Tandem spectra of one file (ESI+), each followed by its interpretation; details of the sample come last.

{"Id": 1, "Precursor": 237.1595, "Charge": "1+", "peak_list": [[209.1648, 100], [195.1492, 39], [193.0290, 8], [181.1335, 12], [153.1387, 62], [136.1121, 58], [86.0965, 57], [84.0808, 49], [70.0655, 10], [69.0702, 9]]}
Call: Best ion formula, uncertain: C13H21N2O2+. (p = 0.76). tR 217 s.
Fragment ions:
- 209.1648 = C12H21N2O+
- 195.1492 = C11H19N2O+
- 181.1335 = C10H17N2O+
- 153.1387 = C9H17N2+
- 136.1121 = C9H14N+
- 86.0965 = C5H12N+
- 84.0808 = C5H10N+
- 70.0655 = C4H8N+
- 69.0702 = C5H9+

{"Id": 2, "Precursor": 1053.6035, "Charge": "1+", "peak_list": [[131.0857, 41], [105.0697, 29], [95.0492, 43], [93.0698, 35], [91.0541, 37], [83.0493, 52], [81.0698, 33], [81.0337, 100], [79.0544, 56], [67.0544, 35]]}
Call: [M+Na]+ of C46H94O24; best candidate, uncertain: OCCOCCOCCOCCOCCOCCOCCOCCOCCOCCOCCOCCOCCOCCOCCOCCOCCOCCOCCOCCOCCOCCOCCO. This ion alone may not settle the call. (p = 0.59). tR 219 s.
Fragment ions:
- 131.0857 = C10H11+
- 105.0697 = C8H9+
- 95.0492 = C6H7O+
- 93.0698 = C7H9+
- 91.0541 = C7H7+
- 83.0493 = C5H7O+
- 81.0698 = C6H9+
- 81.0337 = C5H5O+
- 79.0544 = C6H7+
- 67.0544 = C5H7+

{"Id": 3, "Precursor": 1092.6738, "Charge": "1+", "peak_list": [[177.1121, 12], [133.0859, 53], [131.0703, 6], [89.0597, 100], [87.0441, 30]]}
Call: Likely OCCOCCOCCOCCOCCOCCOCCOCCOCCOCCOCCOCCOCCOCCOCCOCCOCCOCCOCCOCCOCCOCCOCCOCCO (C48H98O25, [M+NH4]+). (p = 0.71). tR 221 s.
Structure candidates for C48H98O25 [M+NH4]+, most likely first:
- 0.71 OCCOCCOCCOCCOCCOCCOCCOCCOCCOCCOCCOCCOCCOCCOCCOCCOCCOCCOCCOCCOCCOCCOCCOCCO
- 0.29 not listed
Fragment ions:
- 177.1121 = C8H17O4+
- 131.0703 = C6H11O3+
- 89.0597 = C4H9O2+
- 87.0441 = C4H7O2+

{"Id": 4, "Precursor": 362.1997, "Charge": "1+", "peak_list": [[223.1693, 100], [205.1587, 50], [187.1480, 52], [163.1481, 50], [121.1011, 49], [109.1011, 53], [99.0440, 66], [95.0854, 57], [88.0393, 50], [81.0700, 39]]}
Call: C17H32NO5S+; most likely C17H31NO5S as [M+H]+. No structure assigned. (p = 0.75). tR 224 s.
Fragment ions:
- 223.1693 = C14H23O2+
- 205.1587 = C14H21O+
- 187.1480 = C14H19+
- 163.1481 = C12H19+
- 121.1011 = C9H13+
- 109.1011 = C8H13+
- 99.0440 = C5H7O2+
- 95.0854 = C7H11+
- 88.0393 = C3H6NO2+
- 81.0700 = C6H9+

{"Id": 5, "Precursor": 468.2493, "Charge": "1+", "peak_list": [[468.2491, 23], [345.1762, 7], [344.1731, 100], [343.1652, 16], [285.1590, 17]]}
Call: Best ion formula, uncertain: C26H34N3O5+. A better scan would help confirm this. (p = 0.72). tR 224 s.
Fragment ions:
- 468.2491 = precursor
- 344.1731 = C19H24N2O4+•
- 343.1652 = C19H23N2O4+
- 285.1590 = C17H21N2O2+

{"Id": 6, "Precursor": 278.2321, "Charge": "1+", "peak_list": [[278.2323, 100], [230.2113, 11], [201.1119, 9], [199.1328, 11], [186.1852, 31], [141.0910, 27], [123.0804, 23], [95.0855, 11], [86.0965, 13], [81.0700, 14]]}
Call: Best ion formula, uncertain: C14H32NO4+. A better scan would help confirm this. (p = 0.77). tR 224 s.
Fragment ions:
- 278.2323 = precursor
- 230.2113 = C13H28NO2+
- 186.1852 = C11H24NO+
- 141.0910 = C8H13O2+
- 123.0804 = C8H11O+
- 95.0855 = C7H11+
- 86.0965 = C5H12N+
- 81.0700 = C6H9+

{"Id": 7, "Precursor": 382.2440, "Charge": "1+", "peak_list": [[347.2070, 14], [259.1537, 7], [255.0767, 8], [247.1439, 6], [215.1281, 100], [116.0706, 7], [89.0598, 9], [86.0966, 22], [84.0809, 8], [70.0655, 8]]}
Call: Precursor loses H2O + NH3 to 347.2070. By mass alone: 116.0706 C5H10NO2+, 89.0598 C4H9O2+, 86.0966 C5H12N+, 84.0809 C5H10N+, 70.0655 C4H8N+. tR 227 s.

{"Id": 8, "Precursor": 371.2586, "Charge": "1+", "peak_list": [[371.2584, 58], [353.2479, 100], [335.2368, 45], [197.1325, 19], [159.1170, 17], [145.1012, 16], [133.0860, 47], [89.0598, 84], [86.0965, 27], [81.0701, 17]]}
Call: Precursor loses H2O to 353.2479, 2 H2O to 335.2368. By mass alone: 159.1170 C12H15+, 145.1012 C11H13+, 89.0598 C4H9O2+, 86.0965 C5H12N+, 81.0701 C6H9+. tR 234 s.

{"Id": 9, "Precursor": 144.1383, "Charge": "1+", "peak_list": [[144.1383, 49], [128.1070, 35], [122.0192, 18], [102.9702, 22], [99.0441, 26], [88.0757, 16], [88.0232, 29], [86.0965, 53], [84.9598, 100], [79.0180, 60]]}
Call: C8H18NO+; most likely C8H17NO as [M+H]+. No structure assigned. tR 239 s.

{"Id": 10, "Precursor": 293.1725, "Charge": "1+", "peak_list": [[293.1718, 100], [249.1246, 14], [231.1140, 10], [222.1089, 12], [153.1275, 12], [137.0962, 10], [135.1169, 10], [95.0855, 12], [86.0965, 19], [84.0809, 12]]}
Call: By mass alone: 153.1275 C10H17O+, 137.0962 C9H13O+, 135.1169 C10H15+, 95.0855 C7H11+, 86.0965 C5H12N+, 84.0809 C5H10N+. tR 242 s.

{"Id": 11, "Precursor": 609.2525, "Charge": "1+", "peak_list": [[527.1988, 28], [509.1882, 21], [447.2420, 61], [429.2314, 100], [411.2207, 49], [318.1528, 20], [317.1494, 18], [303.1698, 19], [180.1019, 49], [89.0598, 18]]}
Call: By mass alone: 89.0598 C4H9O2+. tR 244 s.

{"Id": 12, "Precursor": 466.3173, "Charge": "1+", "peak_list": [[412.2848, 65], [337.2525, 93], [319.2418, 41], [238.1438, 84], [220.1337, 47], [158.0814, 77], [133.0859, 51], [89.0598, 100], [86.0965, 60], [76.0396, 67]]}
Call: Likely glycocholic acid, CC(CCC(=O)NCC(=O)O)C1CCC2C3C(O)CC4CC(O)CCC4(C)C3CC(O)C12C or a close isomer (C26H43NO6, [M+H]+). (p = 0.90). tR 244 s.
Structure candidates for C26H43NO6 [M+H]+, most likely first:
- 0.17 glycocholic acid, CC(CCC(=O)NCC(=O)O)C1CCC2C3C(O)CC4CC(O)CCC4(C)C3CC(O)C12C
- 0.10 CC(CCC(=O)NCC(=O)O)C1CCC2C3(O)CCC4CC(O)CCC4(C)C3CC(O)C12C
- 0.03 CC(CCC(=O)NCC(=O)O)C1CCC2C3CC(O)C4(O)CC(O)CCC4(C)C3CCC12C
- 0.70 not listed
Fragment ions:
- 412.2848 = C26H38NO3+
- 337.2525 = C24H33O+
- 319.2418 = C24H31+
- 238.1438 = C13H20NO3+
- 220.1337 = C13H18NO2+
- 158.0814 = C7H12NO3+
- 86.0965 = C5H12N+
- 76.0396 = C2H6NO2+

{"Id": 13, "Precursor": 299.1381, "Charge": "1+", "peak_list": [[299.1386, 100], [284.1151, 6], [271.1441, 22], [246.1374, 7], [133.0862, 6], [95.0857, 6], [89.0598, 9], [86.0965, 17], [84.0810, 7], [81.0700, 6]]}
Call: C17H19N2O3+; most likely C17H18N2O3 as [M+H]+. No structure assigned. A better scan would help confirm this. (p = 0.75). tR 245 s.
Fragment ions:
- 299.1386 = precursor
- 284.1151 = C16H16N2O3+•
- 271.1441 = C16H19N2O2+
- 246.1374 = C14H18N2O2+•
- 95.0857 = C7H11+
- 86.0965 = C5H12N+
- 84.0810 = C5H10N+
- 81.0700 = C6H9+

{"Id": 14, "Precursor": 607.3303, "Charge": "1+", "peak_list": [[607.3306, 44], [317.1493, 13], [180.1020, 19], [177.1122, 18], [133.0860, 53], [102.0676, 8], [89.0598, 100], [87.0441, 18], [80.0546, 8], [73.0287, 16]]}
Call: Best ion formula, uncertain: C29H51O13+. A better scan would help confirm this. (p = 0.83). tR 246 s.
Structure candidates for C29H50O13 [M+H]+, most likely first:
- 0.15 O=Cc1ccc(OCCOCCOCCOCCOCCOCCOCCOCCOCCOCCOCCO)cc1
- 0.85 not listed
Fragment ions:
- 607.3306 = precursor
- 177.1122 = C8H17O4+
- 89.0598 = C4H9O2+
- 87.0441 = C4H7O2+
- 73.0287 = C3H5O2+

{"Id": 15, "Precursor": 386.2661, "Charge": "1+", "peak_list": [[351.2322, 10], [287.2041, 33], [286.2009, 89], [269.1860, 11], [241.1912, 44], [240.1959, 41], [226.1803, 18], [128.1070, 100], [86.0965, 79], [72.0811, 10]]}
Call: Best ion formula, uncertain: C19H36N3O5+. A better scan would help confirm this. (p = 0.71). tR 246 s.
Fragment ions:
- 286.2009 = C15H28NO4+
- 269.1860 = C14H25N2O3+
- 241.1912 = C13H25N2O2+
- 240.1959 = C14H26NO2+
- 226.1803 = C13H24NO2+
- 128.1070 = C7H14NO+
- 86.0965 = C5H12N+
- 72.0811 = C4H10N+

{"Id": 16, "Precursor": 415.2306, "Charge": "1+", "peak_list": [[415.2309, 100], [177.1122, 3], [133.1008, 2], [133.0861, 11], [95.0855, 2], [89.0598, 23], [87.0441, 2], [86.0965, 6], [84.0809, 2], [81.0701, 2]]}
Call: By mass alone: 95.0855 C7H11+, 89.0598 C4H9O2+, 87.0441 C4H7O2+, 86.0965 C5H12N+, 84.0809 C5H10N+, 81.0701 C6H9+. tR 246 s.

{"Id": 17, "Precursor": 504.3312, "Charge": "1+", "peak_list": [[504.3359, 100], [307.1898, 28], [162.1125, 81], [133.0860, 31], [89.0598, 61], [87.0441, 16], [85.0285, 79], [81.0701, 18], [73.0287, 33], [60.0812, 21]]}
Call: Tentative formulas, best first: C29H46NO6+, score 0.89. Under C29H46NO6+: main product ions: 307.1898 C18H27O4+, 162.1125 C7H16NO3+, 87.0441 C4H7O2+, 85.0285 C4H5O2+, 81.0701 C6H9+, 73.0287 C3H5O2+. tR 248 s.

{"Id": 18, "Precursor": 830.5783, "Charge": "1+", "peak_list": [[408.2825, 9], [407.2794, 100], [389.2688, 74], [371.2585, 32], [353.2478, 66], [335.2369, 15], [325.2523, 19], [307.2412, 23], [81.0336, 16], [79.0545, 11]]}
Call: Likely 3-alpha-7-beta-12-keto, CC(CCC(=O)O)C1CCC2C3C(O)CC4CC(O)CCC4(C)C3CC(=O)C12C (C24H38O5, [2M+NH4]+). This ion alone may not settle the call. (p = 0.71). tR 249 s.
Fragment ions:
- 407.2794 = C24H39O5+
- 389.2688 = C24H37O4+
- 371.2585 = C24H35O3+
- 353.2478 = C24H33O2+
- 335.2369 = C24H31O+
- 325.2523 = C23H33O+
- 307.2412 = C23H31+
- 81.0336 = C5H5O+
- 79.0545 = C6H7+

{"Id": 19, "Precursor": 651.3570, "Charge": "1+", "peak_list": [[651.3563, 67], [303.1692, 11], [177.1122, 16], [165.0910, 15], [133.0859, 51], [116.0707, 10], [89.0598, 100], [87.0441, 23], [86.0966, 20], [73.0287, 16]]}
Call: By mass alone: 116.0707 C5H10NO2+, 89.0598 C4H9O2+, 87.0441 C4H7O2+, 86.0966 C5H12N+, 73.0287 C3H5O2+. tR 249 s.

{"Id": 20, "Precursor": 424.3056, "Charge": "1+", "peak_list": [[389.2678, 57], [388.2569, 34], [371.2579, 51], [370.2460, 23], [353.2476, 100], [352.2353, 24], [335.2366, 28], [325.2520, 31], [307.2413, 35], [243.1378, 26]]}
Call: [M+NH4]+ of C24H38O5; best candidate, uncertain: 3-alpha-7-beta-12-keto, CC(CCC(=O)O)C1CCC2C3C(O)CC4CC(O)CCC4(C)C3CC(=O)C12C. Class: Steroids and steroid derivatives. (p = 0.58). tR 249 s.
Structure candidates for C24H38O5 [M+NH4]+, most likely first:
- 0.58 3-alpha-7-beta-12-keto, CC(CCC(=O)O)C1CCC2C3C(O)CC4CC(O)CCC4(C)C3CC(=O)C12C
- 0.06 7-Ketodeoxycholic acid, CC(CCC(=O)O)C1CCC2C3C(=O)CC4CC(O)CCC4(C)C3CC(O)C12C
- 0.36 not listed
Fragment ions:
- 389.2678 = C24H37O4+
- 371.2579 = C24H35O3+
- 353.2476 = C24H33O2+
- 335.2366 = C24H31O+
- 325.2520 = C23H33O+
- 307.2413 = C23H31+

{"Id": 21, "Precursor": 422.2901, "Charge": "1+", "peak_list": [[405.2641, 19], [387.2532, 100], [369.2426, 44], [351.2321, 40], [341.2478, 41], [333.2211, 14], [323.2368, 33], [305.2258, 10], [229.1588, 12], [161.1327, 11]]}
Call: Tentatively 3a-7,12-diketo-cholanic-acid, CC(CCC(=O)O)C1CCC2C3C(=O)CC4CC(O)CCC4(C)C3CC(=O)C12C or a related isomer (C24H36O5, [M+NH4]+). Class: Steroids and steroid derivatives. (p = 0.64). tR 251 s.
Structure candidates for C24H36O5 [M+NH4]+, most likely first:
- 0.34 3a-7,12-diketo-cholanic-acid, CC(CCC(=O)O)C1CCC2C3C(=O)CC4CC(O)CCC4(C)C3CC(=O)C12C
- 0.05 3alpha-Hydroxy-1,7-dioxo-5beta-cholan-24-oic Acid, CC(CCC(=O)O)C1CCC2C3C(=O)CC4CC(O)CC(=O)C4(C)C3CCC12C
- 0.03 CC(CCC(=O)O)C1CCC2C3CC(=O)C4CC(=O)CCC4(C)C3CC(O)C12C
- 0.58 not listed
Fragment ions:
- 405.2641 = C24H37O5+
- 387.2532 = C24H35O4+
- 369.2426 = C24H33O3+
- 351.2321 = C24H31O2+
- 341.2478 = C23H33O2+
- 333.2211 = C24H29O+
- 323.2368 = C23H31O+
- 305.2258 = C23H29+
- 229.1588 = C16H21O+
- 161.1327 = C12H17+

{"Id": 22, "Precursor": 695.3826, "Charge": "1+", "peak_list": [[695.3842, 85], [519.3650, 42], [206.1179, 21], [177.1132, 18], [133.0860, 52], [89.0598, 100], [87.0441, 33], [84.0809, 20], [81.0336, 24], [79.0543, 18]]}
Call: By mass alone: 89.0598 C4H9O2+, 87.0441 C4H7O2+, 84.0809 C5H10N+, 81.0336 C5H5O+, 79.0543 C6H7+. tR 251 s.

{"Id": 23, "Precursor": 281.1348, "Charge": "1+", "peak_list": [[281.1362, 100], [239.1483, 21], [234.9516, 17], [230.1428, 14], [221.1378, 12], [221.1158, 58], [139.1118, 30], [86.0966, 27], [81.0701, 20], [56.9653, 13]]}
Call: By mass alone: 139.1118 C9H15O+, 86.0966 C5H12N+, 81.0701 C6H9+. tR 252 s.

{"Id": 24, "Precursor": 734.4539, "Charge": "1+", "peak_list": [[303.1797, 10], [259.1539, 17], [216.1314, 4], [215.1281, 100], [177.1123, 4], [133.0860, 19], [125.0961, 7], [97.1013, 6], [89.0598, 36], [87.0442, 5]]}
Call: C33H68NO16+; most likely C33H64O16 as [M+NH4]+. No structure assigned. (p = 0.86). tR 253 s.
Fragment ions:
- 303.1797 = C15H27O6+
- 259.1539 = C13H23O5+
- 215.1281 = C11H19O4+
- 177.1123 = C8H17O4+
- 125.0961 = C8H13O+
- 97.1013 = C7H13+
- 89.0598 = C4H9O2+
- 87.0442 = C4H7O2+

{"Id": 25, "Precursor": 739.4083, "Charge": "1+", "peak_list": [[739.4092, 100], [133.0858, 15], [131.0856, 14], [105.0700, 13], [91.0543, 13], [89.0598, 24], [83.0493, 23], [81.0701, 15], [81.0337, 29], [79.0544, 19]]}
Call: By mass alone: 131.0856 C10H11+, 105.0700 C8H9+, 91.0543 C7H7+, 89.0598 C4H9O2+, 83.0493 C5H7O+, 81.0701 C6H9+, 81.0337 C5H5O+, 79.0544 C6H7+. tR 253 s.

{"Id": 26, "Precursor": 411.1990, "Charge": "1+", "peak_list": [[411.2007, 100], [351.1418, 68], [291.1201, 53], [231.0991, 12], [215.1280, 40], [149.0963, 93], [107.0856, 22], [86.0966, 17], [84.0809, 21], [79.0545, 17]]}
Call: By mass alone: 149.0963 C10H13O+, 107.0856 C8H11+, 86.0966 C5H12N+, 84.0809 C5H10N+, 79.0545 C6H7+. tR 253 s.

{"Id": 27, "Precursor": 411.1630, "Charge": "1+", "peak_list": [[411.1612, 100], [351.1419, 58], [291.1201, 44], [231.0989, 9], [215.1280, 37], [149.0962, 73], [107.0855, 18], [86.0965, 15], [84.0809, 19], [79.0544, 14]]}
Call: Precursor loses C2H4O2 to 351.1419, C6H12O6 to 231.0989. By mass alone: 149.0962 C10H13O+, 107.0855 C8H11+, 86.0965 C5H12N+, 84.0809 C5H10N+, 79.0544 C6H7+. tR 253 s.

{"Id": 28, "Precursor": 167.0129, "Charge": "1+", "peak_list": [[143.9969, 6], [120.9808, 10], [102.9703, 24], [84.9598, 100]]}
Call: Likely inorganic or metal-containing ion. (p = 0.80). tR 254 s.

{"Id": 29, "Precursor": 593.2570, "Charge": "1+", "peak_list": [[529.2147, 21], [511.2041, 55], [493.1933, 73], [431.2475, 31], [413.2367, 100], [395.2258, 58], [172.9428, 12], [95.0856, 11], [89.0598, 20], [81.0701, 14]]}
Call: By mass alone: 95.0856 C7H11+, 89.0598 C4H9O2+, 81.0701 C6H9+. tR 254 s.

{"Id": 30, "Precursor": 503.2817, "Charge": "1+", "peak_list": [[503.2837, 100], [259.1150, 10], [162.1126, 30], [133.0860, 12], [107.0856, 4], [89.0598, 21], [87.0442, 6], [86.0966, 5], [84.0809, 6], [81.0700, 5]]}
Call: By mass alone: 162.1126 C7H16NO3+, 107.0856 C8H11+, 89.0598 C4H9O2+, 87.0442 C4H7O2+, 86.0966 C5H12N+, 84.0809 C5H10N+, 81.0700 C6H9+. tR 255 s.

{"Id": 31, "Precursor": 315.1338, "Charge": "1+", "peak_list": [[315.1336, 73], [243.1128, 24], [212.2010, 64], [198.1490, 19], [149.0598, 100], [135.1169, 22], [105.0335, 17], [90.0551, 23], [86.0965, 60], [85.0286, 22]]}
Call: C17H19N2O4+; most likely C17H18N2O4 as [M+H]+. No structure assigned. (p = 0.82). tR 255 s.
Fragment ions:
- 315.1336 = precursor
- 243.1128 = C14H15N2O2+
- 149.0598 = C9H9O2+
- 135.1169 = C10H15+
- 105.0335 = C7H5O+
- 90.0551 = C3H8NO2+
- 86.0965 = C5H12N+
- 85.0286 = C4H5O2+

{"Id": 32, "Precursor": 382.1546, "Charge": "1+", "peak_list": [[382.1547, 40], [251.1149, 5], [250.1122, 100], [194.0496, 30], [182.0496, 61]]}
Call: Likely CSc1nc(NCC=C(C)C)c2ncn(C3OC(CO)C(O)C3O)c2n1 (C16H23N5O4S, [M+H]+). Class: Purine nucleosides. (p = 0.75). tR 255 s.
Structure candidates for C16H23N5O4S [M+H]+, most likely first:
- 0.75 CSc1nc(NCC=C(C)C)c2ncn(C3OC(CO)C(O)C3O)c2n1
- 0.25 not listed
Fragment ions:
- 382.1547 = precursor
- 250.1122 = C11H16N5S+
- 194.0496 = C7H8N5S+
- 182.0496 = C6H8N5S+

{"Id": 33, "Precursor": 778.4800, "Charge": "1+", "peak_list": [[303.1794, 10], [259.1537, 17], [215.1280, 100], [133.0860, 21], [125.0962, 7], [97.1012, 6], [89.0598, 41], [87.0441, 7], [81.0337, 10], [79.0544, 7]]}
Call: C35H72NO17+; most likely C35H68O17 as [M+NH4]+. No structure assigned. (p = 0.76). tR 255 s.
Structure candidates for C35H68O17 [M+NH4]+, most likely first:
- 0.22 O=C(O)CCCCCCCC(=O)OCCOCCOCCOCCOCCOCCOCCOCCOCCOCCOCCOCCOCCO (in silico)
- 0.78 not listed
Fragment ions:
- 303.1794 = C15H27O6+
- 259.1537 = C13H23O5+
- 215.1280 = C11H19O4+
- 125.0962 = C8H13O+
- 97.1012 = C7H13+
- 89.0598 = C4H9O2+
- 87.0441 = C4H7O2+
- 81.0337 = C5H5O+
- 79.0544 = C6H7+

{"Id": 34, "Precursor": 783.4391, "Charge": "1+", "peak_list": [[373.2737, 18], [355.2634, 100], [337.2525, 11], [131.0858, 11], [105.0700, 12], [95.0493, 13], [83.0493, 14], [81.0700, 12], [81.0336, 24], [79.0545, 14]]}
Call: By mass alone: 131.0858 C10H11+, 105.0700 C8H9+, 95.0493 C6H7O+, 83.0493 C5H7O+, 81.0700 C6H9+, 81.0336 C5H5O+, 79.0545 C6H7+. tR 256 s.

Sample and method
Sample origin: Homo sapiens
MS platform: Q Exactive
Study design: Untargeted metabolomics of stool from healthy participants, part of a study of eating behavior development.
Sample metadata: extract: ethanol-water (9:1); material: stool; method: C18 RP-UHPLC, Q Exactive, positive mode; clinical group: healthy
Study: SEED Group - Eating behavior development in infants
